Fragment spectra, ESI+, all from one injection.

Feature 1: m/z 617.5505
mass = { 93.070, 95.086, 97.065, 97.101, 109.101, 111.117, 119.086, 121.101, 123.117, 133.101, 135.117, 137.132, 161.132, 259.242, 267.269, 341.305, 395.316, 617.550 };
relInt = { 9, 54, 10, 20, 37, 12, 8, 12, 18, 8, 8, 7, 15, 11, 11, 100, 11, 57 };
ann = ["C7H9+", "C7H11+", "C6H9O+", "C7H13+", "C8H13+", "C8H15+", "C9H11+", "C9H13+", "C9H15+", "C10H13+", "C10H15+", "C10H17+", "C12H17+", "C19H31+", "C18H35O+", "C21H41O3+", "C24H43O4+", "C40H73O4+ precursor"]
Annotation: Ion formula probably C40H73O4+. Retention time: 50.3 min.

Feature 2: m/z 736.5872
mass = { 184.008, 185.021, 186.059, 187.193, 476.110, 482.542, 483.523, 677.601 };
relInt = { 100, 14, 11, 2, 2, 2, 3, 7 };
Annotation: Ion formula probably C40H83NO8P+. This scan alone may not settle the call. Retention time: 50.6 min.

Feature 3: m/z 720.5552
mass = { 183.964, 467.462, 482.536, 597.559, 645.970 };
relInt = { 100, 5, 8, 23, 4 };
ann = ["C2H3NO7P+", "", "", "", ""]
Annotation: Ion formula probably C39H79NO8P+. Retention time: 50.7 min.

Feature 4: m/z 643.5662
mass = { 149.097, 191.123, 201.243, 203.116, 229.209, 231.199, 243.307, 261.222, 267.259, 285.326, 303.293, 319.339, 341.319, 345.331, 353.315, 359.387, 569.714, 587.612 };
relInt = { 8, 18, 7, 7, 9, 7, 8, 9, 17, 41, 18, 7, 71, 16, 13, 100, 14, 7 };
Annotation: Ion formula probably C42H75O4+. This scan alone may not settle the call. Retention time: 50.8 min.

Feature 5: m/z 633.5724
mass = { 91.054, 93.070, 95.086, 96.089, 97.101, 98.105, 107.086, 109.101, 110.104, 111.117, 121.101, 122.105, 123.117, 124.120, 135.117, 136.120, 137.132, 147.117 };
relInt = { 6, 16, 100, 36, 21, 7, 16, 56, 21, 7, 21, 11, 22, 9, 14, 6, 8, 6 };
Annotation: Ion formula probably C41H75O4+. What was isolated is the M+2 isotope of that ion. Retention time: 51.0 min.

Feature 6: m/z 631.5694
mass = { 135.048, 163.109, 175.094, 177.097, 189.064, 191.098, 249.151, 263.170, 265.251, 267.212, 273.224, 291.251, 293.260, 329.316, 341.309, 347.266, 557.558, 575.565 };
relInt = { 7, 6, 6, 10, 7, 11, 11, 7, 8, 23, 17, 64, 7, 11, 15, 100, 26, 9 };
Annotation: Ion formula probably C41H75O4+. This scan alone may not settle the call. Retention time: 51.1 min.

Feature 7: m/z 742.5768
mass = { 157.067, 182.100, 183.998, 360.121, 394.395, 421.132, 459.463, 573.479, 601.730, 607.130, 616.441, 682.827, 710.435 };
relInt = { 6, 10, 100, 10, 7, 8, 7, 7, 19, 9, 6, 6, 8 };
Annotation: Ion formula probably C42H81NO7P+. This scan alone may not settle the call. Retention time: 51.2 min.

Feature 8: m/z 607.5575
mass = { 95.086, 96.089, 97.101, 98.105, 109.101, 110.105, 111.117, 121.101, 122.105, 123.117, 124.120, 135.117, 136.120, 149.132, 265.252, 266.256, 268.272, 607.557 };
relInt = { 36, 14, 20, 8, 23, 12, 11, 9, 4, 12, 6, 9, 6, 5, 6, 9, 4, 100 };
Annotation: Low-mass fragments fit 149.132 C11H17+, 135.117 C10H15+, 123.117 C9H15+, 121.101 C9H13+, 111.117 C8H15+, 109.101 C8H13+, 97.101 C7H13+, 95.086 C7H11+. Retention time: 51.2 min.

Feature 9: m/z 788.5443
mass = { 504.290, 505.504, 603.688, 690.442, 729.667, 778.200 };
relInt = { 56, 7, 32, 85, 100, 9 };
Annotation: Ion formula probably C42H79NO10P+. This scan alone may not settle the call. Retention time: 51.5 min.

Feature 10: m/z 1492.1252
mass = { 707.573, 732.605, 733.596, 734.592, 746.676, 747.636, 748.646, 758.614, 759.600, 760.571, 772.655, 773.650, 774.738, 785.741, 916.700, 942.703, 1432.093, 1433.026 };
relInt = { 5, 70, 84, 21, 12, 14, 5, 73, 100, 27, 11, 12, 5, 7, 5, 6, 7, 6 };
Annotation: Ion formula probably C82H161N2O16P2+. This ion alone may not settle the call. Some main peaks are unassigned, so the spectrum may be mixed. Retention time: 51.7 min.

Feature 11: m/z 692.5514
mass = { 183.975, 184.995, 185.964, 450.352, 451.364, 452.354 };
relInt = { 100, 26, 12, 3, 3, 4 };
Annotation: Ion formula probably C38H77NO7P+. What was isolated is the M+2 isotope of that ion. Retention time: 51.8 min.

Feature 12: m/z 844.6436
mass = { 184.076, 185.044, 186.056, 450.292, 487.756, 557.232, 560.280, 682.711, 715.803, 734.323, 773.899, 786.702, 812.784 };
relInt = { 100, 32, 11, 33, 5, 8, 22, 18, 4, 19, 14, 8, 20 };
ann = ["C12H10NO+", "C8H9O5+", "C11H8NO2+", "", "", "", "", "", "", "", "", "", ""]
Annotation: Likely the lipid PS O-41:2 (C47H90NO9P, [M+H]+). Retention time: 51.8 min.

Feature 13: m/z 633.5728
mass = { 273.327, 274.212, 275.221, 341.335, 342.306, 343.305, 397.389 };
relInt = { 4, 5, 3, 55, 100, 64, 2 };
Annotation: Ion formula probably C41H75O4+. What was isolated is the M+2 isotope of that ion. Retention time: 52.1 min.

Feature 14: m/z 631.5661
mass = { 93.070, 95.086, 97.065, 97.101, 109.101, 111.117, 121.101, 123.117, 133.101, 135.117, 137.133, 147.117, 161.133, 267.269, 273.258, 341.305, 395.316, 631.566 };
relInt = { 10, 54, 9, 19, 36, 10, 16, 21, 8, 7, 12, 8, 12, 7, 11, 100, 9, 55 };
ann = ["C7H9+", "C7H11+", "C6H9O+", "C7H13+", "C8H13+", "C8H15+", "C9H13+", "C9H15+", "C10H13+", "C10H15+", "C10H17+", "C11H15+", "C12H17+", "C18H35O+", "C20H33+", "C21H41O3+", "C24H43O4+", "C41H75O4+ precursor"]
Annotation: Likely formula C41H76O5 ([M+H-H2O]+, ion C41H75O4+). Likely class: Glycerolipids. Retention time: 52.1 min.

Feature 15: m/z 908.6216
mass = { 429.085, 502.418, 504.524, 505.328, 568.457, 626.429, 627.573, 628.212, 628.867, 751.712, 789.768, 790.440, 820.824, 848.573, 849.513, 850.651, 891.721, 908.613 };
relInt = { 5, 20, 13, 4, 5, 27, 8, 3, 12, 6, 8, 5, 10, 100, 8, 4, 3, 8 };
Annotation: Ion formula probably C47H91NO13P+. This ion alone may not settle the call. Retention time: 52.2 min.

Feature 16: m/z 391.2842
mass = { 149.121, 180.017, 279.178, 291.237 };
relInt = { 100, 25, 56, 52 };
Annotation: Ion formula probably C24H39O4+. Retention time: 52.4 min.

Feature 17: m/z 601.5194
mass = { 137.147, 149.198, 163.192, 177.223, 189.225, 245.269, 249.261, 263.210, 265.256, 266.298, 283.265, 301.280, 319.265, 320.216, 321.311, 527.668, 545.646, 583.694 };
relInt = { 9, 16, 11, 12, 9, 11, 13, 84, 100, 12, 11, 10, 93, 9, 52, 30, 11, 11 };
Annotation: Ion formula probably C39H69O4+. Retention time: 52.4 min.

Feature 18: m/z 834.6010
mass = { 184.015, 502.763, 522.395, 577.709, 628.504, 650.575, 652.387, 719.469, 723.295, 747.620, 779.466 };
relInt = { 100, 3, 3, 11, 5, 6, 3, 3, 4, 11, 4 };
ann = ["C7H7NO3P+", "", "", "", "C36H71NO5P+", "C40H76NO5+", "", "", "", "", ""]
Annotation: A weak lead: PC 40:6, C48H84NO8P, [M+H]+. Retention time: 52.7 min.

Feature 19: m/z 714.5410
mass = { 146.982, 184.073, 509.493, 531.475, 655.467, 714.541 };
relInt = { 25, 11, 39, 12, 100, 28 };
ann = ["C2H5NaO4P+", "", "C33H65O3+", "", "C35H69NaO7P+", "C38H78NNaO7P+ precursor"]
Annotation: Likely the lipid PC O-30:0 (C38H78NO7P, [M+Na]+). Retention time: 52.7 min.

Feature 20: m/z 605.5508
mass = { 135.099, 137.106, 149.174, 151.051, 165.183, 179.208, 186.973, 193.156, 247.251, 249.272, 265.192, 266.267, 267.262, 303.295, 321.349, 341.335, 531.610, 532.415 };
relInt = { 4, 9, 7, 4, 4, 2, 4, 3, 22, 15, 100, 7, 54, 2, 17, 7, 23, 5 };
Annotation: Composition C39H73O4+; not identified further. This scan alone may not settle the call. Retention time: 52.9 min.

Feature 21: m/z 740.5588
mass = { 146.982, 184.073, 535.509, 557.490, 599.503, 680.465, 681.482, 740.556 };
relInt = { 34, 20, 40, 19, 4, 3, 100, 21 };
ann = ["C2H5NaO4P+", "", "", "C35H66NaO3+", "", "", "C37H71NaO7P+", "C40H80NNaO7P+ precursor"]
Annotation: A weak lead: PC O-32:1, C40H80NO7P, [M+Na]+. Retention time: 53.1 min.

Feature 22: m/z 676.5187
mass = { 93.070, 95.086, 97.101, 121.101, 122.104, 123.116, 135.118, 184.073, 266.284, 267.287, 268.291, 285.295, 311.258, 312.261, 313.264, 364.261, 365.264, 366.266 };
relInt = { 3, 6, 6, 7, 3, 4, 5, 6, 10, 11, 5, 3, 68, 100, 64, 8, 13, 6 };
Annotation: Low-mass fragments fit 121.101 C9H13+, 97.101 C7H13+, 95.086 C7H11+. Retention time: 53.3 min.

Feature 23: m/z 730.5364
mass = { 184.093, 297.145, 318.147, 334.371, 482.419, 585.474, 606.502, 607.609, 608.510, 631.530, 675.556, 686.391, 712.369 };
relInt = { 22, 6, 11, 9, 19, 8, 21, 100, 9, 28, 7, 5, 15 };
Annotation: Ion formula probably C40H77NO8P+. This scan alone may not settle the call. Retention time: 53.4 min.

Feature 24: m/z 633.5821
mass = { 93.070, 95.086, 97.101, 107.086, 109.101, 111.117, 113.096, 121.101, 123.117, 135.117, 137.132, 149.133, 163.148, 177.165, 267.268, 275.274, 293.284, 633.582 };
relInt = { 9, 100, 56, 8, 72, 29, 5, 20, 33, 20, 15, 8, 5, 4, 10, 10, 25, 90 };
ann = ["C7H9+", "C7H11+", "C7H13+", "C8H11+", "C8H13+", "C8H15+", "C7H13O+", "C9H13+", "C9H15+", "C10H15+", "C10H17+", "C11H17+", "C12H19+", "C13H21+", "C18H35O+", "C20H35+", "C20H37O+", "C41H77O4+ precursor"]
Annotation: Ion formula probably C41H77O4+. Retention time: 53.4 min.

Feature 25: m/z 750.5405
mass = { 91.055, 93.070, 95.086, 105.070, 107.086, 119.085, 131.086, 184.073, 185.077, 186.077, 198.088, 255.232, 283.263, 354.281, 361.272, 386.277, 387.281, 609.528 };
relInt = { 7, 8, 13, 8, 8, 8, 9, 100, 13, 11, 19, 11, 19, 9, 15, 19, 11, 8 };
ann = ["C7H7+", "C7H9+", "C7H11+", "C8H9+", "C8H11+", "C9H11+", "C10H11+", "C5H15NO4P+", "", "", "C6H17NO4P+", "C16H31O2+", "C18H35O2+", "C24H36NO+", "", "", "", "C41H69O3+"]
Annotation: Ion formula probably C43H77NO7P+. This scan alone may not settle the call. Retention time: 53.5 min.

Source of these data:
Organism or sample type: Homo sapiens
MS platform: LTQ Orbitrap Velos
Study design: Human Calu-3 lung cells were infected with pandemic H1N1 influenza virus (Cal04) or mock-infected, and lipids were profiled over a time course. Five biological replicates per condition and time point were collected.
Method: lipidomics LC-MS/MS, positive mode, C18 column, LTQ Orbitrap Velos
Treatment: mock infection
Time: 24 h
Material: cultured lung cells, lipid extract
Extract: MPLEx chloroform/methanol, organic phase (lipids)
Strain: Calu-3
Dataset: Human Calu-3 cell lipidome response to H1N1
